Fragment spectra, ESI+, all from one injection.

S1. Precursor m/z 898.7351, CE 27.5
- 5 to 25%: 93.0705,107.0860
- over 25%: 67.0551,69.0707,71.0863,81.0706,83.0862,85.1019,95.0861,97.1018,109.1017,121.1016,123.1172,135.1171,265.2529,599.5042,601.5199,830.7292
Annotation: By mass alone: 109.1017 C8H13+, 107.0860 C8H11+, 97.1018 C7H13+, 95.0861 C7H11+, 93.0705 C7H9+, 85.1019 C6H13+, 83.0862 C6H11+, 81.0706 C6H9+, 71.0863 C5H11+, 69.0707 C5H9+, 67.0551 C5H7+. Retention time: 21.9 min.

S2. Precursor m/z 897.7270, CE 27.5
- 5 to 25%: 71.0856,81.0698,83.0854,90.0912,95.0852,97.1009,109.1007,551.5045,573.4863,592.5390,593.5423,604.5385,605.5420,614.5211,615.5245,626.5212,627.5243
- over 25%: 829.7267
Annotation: By mass alone: 83.0854 C6H11+, 81.0698 C6H9+, 71.0856 C5H11+. Retention time: 22.1 min.

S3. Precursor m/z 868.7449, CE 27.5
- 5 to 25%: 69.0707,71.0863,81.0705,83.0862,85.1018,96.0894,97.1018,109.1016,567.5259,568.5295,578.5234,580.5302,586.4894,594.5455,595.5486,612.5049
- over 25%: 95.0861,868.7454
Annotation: By mass alone: 109.1016 C8H13+, 97.1018 C7H13+, 95.0861 C7H11+, 85.1018 C6H13+, 83.0862 C6H11+, 81.0705 C6H9+, 71.0863 C5H11+, 69.0707 C5H9+. Retention time: 22.1 min.

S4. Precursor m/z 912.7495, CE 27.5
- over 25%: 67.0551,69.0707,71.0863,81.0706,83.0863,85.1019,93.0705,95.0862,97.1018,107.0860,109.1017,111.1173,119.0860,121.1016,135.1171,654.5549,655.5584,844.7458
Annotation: By mass alone: 119.0860 C9H11+, 111.1173 C8H15+, 109.1017 C8H13+, 107.0860 C8H11+, 97.1018 C7H13+, 95.0862 C7H11+, 93.0705 C7H9+, 85.1019 C6H13+, 83.0863 C6H11+, 81.0706 C6H9+, 71.0863 C5H11+, 69.0707 C5H9+, 67.0551 C5H7+. Retention time: 22.2 min.

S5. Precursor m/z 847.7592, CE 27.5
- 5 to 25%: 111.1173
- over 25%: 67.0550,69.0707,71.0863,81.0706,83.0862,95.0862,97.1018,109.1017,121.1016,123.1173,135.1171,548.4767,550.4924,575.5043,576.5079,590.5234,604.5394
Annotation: Tentative composition C53H100NO6+. Retention time: 22.2 min.

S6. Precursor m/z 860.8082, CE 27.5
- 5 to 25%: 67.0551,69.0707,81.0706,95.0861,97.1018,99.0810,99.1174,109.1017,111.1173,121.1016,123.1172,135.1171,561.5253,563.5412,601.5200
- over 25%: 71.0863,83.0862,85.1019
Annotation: Ion C55H106NO5+, likely [M+NH4]+ of C55H102O5; structure open. Retention time: 22.2 min.
Peak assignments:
563.5412 C37H71O3+
561.5253 C37H69O3+
111.1173 C8H15+
109.1017 C8H13+
99.1174 C7H15+
99.0810 C6H11O+
97.1018 C7H13+
95.0861 C7H11+
85.1019 C6H13+
83.0862 C6H11+
81.0706 C6H9+
71.0863 C5H11+
69.0707 C5H9+
67.0551 C5H7+

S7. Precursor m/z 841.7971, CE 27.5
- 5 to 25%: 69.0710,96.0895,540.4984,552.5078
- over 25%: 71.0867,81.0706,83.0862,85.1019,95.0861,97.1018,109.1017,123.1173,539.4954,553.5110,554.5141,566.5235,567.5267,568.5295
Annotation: By mass alone: 109.1017 C8H13+, 97.1018 C7H13+, 95.0861 C7H11+, 85.1019 C6H13+, 83.0862 C6H11+, 81.0706 C6H9+. Retention time: 22.3 min.

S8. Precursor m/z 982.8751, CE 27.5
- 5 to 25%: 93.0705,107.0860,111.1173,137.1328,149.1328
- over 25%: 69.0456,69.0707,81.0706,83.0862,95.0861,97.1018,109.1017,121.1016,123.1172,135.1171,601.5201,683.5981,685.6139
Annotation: Tentative composition C63H114NO6+. Retention time: 22.4 min.

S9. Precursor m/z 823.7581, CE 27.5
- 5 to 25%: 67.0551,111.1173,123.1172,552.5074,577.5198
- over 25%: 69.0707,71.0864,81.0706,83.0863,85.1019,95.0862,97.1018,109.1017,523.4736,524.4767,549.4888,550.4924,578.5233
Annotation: Tentative composition C51H100NO6+. Retention time: 22.5 min.

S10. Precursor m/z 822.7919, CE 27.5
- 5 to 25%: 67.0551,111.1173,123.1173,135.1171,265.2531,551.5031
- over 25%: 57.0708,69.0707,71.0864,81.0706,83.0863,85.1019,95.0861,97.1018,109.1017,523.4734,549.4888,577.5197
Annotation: Tentative composition C52H104NO5+. The spectrum may be mixed. Retention time: 22.5 min.
Peak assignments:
523.4734 C33H63O4+
265.2531 C18H33O+
111.1173 C8H15+
109.1017 C8H13+
97.1018 C7H13+
95.0861 C7H11+
85.1019 C6H13+
83.0863 C6H11+
81.0706 C6H9+
71.0864 C5H11+
69.0707 C5H9+
67.0551 C5H7+
57.0708 C4H9+

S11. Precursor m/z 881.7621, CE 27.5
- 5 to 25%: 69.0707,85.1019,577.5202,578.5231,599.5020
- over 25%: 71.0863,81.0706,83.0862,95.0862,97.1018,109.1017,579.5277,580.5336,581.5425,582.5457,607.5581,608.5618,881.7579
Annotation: Ion C55H102NaO6+, likely [M+Na]+ of C55H102O6; structure open. Class: Glycerolipids. The spectrum may be mixed. Retention time: 22.5 min.
Peak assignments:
881.7579 precursor
599.5020 C37H68NaO4+
109.1017 C8H13+
97.1018 C7H13+
95.0862 C7H11+
85.1019 C6H13+
83.0862 C6H11+
81.0706 C6H9+
71.0863 C5H11+
69.0707 C5H9+

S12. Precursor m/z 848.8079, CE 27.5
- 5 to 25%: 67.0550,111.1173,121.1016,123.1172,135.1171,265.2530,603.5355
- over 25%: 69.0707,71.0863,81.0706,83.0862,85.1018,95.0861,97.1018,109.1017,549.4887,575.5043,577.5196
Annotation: Tentative composition C54H106NO5+. The spectrum may be mixed. Retention time: 22.6 min.
Peak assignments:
549.4887 C35H65O4+
265.2530 C18H33O+
111.1173 C8H15+
109.1017 C8H13+
97.1018 C7H13+
95.0861 C7H11+
85.1018 C6H13+
83.0862 C6H11+
81.0706 C6H9+
71.0863 C5H11+
69.0707 C5H9+
67.0550 C5H7+

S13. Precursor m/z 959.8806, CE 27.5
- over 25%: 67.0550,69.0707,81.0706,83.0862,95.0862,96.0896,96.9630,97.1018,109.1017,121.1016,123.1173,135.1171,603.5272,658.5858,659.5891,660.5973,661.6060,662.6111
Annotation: By mass alone: 109.1017 C8H13+, 97.1018 C7H13+, 95.0862 C7H11+, 83.0862 C6H11+, 81.0706 C6H9+, 69.0707 C5H9+, 67.0550 C5H7+. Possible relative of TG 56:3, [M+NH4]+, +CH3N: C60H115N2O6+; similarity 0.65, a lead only. Retention time: 22.6 min.

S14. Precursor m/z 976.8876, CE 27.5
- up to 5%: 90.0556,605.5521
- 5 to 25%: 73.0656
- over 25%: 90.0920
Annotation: By mass alone: 90.0920 C4H12NO+, 73.0656 C4H9O+. Retention time: 22.6 min.

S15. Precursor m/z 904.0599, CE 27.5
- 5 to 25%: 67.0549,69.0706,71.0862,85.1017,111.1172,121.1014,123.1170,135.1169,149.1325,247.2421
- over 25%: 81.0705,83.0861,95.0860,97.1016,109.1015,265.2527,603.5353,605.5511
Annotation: By mass alone: 111.1172 C8H15+, 109.1015 C8H13+, 97.1016 C7H13+, 95.0860 C7H11+, 85.1017 C6H13+, 83.0861 C6H11+, 81.0705 C6H9+, 71.0862 C5H11+, 69.0706 C5H9+, 67.0549 C5H7+. The spectrum may be mixed. Retention time: 22.7 min.

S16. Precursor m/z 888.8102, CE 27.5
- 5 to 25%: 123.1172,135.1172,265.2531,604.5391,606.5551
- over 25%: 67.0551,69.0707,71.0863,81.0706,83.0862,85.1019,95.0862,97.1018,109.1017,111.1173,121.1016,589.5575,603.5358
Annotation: Tentative composition C57H107O6+. The spectrum may be mixed. Retention time: 22.7 min.

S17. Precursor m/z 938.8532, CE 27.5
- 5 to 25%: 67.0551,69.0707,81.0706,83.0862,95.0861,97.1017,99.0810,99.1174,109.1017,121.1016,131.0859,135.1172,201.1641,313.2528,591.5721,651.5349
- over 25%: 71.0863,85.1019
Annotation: Tentative composition C61H112NO5+. This ion alone may not settle the call. Retention time: 22.8 min.
Peak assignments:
591.5721 C39H75O3+
201.1641 C15H21+
131.0859 C10H11+
109.1017 C8H13+
99.1174 C7H15+
99.0810 C6H11O+
97.1017 C7H13+
95.0861 C7H11+
85.1019 C6H13+
83.0862 C6H11+
81.0706 C6H9+
71.0863 C5H11+
69.0707 C5H9+
67.0551 C5H7+

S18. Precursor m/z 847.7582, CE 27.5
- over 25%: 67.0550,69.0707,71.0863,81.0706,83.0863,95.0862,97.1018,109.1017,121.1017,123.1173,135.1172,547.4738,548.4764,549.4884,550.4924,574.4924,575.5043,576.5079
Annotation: Tentative composition C53H100NO6+. Retention time: 22.9 min.

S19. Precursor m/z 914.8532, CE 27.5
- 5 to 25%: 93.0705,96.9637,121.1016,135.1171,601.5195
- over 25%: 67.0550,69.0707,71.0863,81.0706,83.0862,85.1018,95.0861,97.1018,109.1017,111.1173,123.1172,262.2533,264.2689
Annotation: By mass alone: 111.1173 C8H15+, 109.1017 C8H13+, 97.1018 C7H13+, 95.0861 C7H11+, 93.0705 C7H9+, 85.1018 C6H13+, 83.0862 C6H11+, 81.0706 C6H9+, 71.0863 C5H11+, 69.0707 C5H9+, 67.0550 C5H7+. Retention time: 22.9 min.

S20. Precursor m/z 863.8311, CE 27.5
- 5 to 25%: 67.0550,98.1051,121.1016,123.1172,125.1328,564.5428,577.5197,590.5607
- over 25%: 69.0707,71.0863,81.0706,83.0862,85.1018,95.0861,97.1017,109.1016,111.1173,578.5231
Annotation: By mass alone: 125.1328 C9H17+, 111.1173 C8H15+, 109.1016 C8H13+, 97.1017 C7H13+, 95.0861 C7H11+, 85.1018 C6H13+, 83.0862 C6H11+, 81.0706 C6H9+, 71.0863 C5H11+, 69.0707 C5H9+, 67.0550 C5H7+. Retention time: 22.9 min.

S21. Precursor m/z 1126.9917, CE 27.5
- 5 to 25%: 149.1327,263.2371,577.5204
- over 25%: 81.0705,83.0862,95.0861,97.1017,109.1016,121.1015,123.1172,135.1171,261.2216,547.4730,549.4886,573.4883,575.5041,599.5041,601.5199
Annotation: By mass alone: 109.1016 C8H13+, 97.1017 C7H13+, 95.0861 C7H11+, 83.0862 C6H11+, 81.0705 C6H9+. Retention time: 22.9 min.

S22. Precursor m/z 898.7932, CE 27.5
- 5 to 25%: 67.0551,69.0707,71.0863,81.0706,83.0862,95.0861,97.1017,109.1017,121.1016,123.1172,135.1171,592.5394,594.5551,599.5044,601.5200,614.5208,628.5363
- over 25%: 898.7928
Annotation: Tentative composition C56H106NaO6+. Retention time: 23.0 min.

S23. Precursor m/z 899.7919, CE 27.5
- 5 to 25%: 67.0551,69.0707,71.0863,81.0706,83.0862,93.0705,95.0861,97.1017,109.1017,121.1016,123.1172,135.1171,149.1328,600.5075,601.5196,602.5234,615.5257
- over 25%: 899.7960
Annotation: The ion is C57H104NO6+. Class: Glycerolipids. What was isolated is the M+1 isotope of that ion. The spectrum may be mixed. Retention time: 23.0 min.

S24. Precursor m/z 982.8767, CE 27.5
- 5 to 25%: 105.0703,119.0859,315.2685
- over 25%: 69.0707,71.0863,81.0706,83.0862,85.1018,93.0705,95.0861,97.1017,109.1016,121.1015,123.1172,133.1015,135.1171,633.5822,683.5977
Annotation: Tentative composition C63H116NO6+. Retention time: 23.0 min.
Peak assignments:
133.1015 C10H13+
119.0859 C9H11+
109.1016 C8H13+
105.0703 C8H9+
97.1017 C7H13+
95.0861 C7H11+
93.0705 C7H9+
85.1018 C6H13+
83.0862 C6H11+
81.0706 C6H9+
71.0863 C5H11+
69.0707 C5H9+

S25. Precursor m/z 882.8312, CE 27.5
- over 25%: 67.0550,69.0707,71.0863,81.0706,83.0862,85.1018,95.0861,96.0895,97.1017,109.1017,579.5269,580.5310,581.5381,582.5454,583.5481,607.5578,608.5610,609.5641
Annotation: By mass alone: 109.1017 C8H13+, 97.1017 C7H13+, 95.0861 C7H11+, 85.1018 C6H13+, 83.0862 C6H11+, 81.0706 C6H9+, 71.0863 C5H11+, 69.0707 C5H9+, 67.0550 C5H7+. Retention time: 23.0 min.

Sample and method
Organism or sample type: Homo sapiens
MS platform: Thermo Q Exactive Orbitrap
Study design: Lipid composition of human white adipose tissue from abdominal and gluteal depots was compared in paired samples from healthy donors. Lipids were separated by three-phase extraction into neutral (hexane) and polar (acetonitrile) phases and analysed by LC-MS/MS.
Material: adipose tissue
Extract: hexane phase (neutral lipids)
Clinical group: healthy
Run details: extraction phase: HEX; sample source: Gluteal WAT
Dataset: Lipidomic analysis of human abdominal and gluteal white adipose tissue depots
